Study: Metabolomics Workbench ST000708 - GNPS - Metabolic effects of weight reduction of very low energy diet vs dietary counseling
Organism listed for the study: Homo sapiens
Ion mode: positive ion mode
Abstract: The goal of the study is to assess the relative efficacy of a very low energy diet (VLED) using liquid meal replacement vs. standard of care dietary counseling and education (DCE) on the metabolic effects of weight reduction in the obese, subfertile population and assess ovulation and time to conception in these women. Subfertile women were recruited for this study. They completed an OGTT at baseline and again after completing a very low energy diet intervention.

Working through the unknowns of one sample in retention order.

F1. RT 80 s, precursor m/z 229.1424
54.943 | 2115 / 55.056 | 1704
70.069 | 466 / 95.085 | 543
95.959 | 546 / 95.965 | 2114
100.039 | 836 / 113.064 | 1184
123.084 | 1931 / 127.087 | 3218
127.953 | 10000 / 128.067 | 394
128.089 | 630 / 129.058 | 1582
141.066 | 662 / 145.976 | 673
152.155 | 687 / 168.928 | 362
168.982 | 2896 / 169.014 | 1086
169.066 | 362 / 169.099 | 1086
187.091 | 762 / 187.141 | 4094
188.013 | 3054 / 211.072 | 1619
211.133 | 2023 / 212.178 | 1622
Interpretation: Tentative composition C12H21O4+. The call may need more than this one scan. Much of the strong signal is not assigned to this ion.

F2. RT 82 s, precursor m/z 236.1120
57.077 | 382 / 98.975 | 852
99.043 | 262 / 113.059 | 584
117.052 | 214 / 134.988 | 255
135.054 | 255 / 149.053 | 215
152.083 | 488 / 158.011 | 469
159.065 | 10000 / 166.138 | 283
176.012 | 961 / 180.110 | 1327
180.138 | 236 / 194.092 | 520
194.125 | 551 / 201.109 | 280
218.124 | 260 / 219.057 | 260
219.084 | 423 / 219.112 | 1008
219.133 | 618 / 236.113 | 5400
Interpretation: [M+NH4]+ of C9H14O6; probably triacetin, CC(=O)OCC(COC(C)=O)OC(C)=O or a near isomer.
Possible structures for C9H14O6 [M+NH4]+ (probability): triacetin, CC(=O)OCC(COC(C)=O)OC(C)=O: 39%; other: 61%
Assigned peaks: m/z 236.113 C9H18NO6+ (precursor); m/z 159.065 C7H11O4+ loss of C2H7NO2; m/z 113.059 C6H9O2+

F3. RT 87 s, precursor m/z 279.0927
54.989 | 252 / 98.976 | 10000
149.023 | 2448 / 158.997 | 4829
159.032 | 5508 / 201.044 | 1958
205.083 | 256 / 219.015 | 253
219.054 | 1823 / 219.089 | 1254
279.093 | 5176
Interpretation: Ion formula C18H16OP+; adduct and structure open. Much of the strong signal is not assigned to this ion.

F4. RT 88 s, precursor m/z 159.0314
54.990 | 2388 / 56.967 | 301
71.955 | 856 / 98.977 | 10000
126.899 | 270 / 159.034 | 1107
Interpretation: Reads as inorganic or metal-containing ion.

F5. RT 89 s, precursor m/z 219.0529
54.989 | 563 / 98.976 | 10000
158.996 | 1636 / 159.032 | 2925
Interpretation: Reads as metal adduct ion.

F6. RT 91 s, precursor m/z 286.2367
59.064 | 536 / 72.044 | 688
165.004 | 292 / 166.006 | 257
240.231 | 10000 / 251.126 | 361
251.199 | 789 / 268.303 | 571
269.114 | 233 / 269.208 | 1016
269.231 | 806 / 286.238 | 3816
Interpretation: Tentative composition C16H32NO3+. The call may need more than this one scan.
Assigned peaks: m/z 286.238 C16H32NO3+ (precursor); m/z 240.231 C15H30NO+ loss of CH2O2

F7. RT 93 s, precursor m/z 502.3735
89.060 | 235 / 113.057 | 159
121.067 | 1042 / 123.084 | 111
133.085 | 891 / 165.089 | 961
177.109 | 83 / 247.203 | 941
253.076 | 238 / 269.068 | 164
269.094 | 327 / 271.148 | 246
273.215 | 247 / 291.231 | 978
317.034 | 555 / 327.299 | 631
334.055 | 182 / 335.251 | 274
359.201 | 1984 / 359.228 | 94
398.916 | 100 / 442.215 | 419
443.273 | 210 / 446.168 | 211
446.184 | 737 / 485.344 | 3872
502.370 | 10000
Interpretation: Tentative composition C27H52NO7+. A better scan would help confirm this.

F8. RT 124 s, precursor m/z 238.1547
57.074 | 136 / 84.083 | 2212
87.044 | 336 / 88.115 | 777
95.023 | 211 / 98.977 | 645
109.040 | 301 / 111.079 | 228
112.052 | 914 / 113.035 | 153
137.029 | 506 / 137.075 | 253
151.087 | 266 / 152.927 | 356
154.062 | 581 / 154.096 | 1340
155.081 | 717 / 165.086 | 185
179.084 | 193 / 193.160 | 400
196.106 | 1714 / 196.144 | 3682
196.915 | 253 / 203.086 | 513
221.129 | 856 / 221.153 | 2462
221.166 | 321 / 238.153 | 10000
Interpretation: Tentative composition C12H20N3O2+. A better scan would help confirm this.

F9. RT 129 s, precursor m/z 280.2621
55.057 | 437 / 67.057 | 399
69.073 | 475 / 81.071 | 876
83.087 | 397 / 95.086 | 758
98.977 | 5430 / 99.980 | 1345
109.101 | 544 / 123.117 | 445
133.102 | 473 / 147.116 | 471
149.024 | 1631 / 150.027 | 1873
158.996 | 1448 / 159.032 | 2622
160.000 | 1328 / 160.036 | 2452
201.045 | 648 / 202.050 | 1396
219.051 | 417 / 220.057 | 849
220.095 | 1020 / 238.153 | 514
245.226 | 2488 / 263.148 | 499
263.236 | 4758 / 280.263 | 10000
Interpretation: Tentative composition C18H34NO+.

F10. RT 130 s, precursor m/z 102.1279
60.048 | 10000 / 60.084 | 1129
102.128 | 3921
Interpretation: Tentative composition C6H16N+.

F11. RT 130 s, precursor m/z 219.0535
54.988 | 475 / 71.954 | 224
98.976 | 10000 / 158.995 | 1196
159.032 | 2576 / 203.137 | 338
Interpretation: Reads as metal adduct ion.

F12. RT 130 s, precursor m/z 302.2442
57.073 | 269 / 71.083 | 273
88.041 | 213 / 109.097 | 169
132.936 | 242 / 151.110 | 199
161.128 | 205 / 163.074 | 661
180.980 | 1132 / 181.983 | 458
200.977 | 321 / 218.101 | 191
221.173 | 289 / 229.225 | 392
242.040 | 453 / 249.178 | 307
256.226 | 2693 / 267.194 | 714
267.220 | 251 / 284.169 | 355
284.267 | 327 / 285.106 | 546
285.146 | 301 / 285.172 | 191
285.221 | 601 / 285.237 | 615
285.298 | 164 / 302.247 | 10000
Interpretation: Ion formula C18H33NNaO+; adduct and structure open. Another ion of the same compound would help confirm this.

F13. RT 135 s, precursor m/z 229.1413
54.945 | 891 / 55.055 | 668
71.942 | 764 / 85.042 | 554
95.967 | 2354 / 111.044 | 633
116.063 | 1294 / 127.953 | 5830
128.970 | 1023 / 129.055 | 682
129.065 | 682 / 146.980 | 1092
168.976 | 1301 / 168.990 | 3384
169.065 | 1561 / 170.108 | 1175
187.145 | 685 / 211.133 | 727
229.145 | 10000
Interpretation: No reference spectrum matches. No formula scored well.

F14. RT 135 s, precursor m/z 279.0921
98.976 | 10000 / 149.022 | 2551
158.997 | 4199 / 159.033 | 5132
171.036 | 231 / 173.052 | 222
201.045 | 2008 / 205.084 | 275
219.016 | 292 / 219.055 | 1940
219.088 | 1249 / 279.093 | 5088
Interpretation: Reads as metal adduct ion.

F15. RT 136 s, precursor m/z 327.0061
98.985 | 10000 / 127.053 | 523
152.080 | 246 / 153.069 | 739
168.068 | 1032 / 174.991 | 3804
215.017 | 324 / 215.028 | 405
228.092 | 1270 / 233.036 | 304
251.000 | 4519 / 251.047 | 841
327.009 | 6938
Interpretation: Ion formula C9H19Cl3O4P+; adduct and structure open. A better scan would help confirm this.

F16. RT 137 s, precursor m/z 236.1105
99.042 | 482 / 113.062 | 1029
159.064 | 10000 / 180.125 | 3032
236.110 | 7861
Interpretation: Tentative composition C8H15N5NaO2+.
Assigned peaks: m/z 236.110 C8H15N5NaO2+ (precursor); m/z 159.064 C6H8N4Na+ loss of C2H7NO2; m/z 99.042 C3H8NaO2+

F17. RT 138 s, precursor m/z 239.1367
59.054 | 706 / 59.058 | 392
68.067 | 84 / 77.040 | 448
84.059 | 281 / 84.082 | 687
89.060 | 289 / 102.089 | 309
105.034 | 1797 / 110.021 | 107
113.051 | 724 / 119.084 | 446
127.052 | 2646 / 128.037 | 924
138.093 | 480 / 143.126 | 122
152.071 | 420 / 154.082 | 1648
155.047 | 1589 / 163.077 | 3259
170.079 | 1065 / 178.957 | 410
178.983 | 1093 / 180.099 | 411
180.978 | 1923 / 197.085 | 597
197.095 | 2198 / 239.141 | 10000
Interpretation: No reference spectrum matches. No formula scored well. Small ions: 89.060 C4H9O2+.

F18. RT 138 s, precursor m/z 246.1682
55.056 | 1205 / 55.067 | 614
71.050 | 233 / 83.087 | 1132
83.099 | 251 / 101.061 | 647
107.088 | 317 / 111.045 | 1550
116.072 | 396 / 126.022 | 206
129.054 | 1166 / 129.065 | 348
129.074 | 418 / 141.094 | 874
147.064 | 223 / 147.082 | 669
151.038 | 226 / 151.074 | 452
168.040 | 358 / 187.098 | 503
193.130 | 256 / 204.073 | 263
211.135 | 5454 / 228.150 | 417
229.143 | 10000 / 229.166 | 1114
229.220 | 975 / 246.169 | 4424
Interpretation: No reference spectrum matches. No formula scored well. Mass differences fit NH3 to 229.143.

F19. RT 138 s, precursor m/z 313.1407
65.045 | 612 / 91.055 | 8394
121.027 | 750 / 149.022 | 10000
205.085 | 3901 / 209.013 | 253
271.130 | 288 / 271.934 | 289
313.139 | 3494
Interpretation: Tentatively Benzyl butyl phthalate, CCCCOC(=O)c1ccccc1C(=O)OCc1ccccc1 or a related isomer (C19H20O4, [M+H]+). A better scan would help confirm this.
Possible structures for C19H20O4 [M+H]+ (probability): Benzyl butyl phthalate, CCCCOC(=O)c1ccccc1C(=O)OCc1ccccc1: 63%; other: 37%
Assigned peaks: m/z 205.085 C12H13O3+; m/z 149.022 C8H5O3+
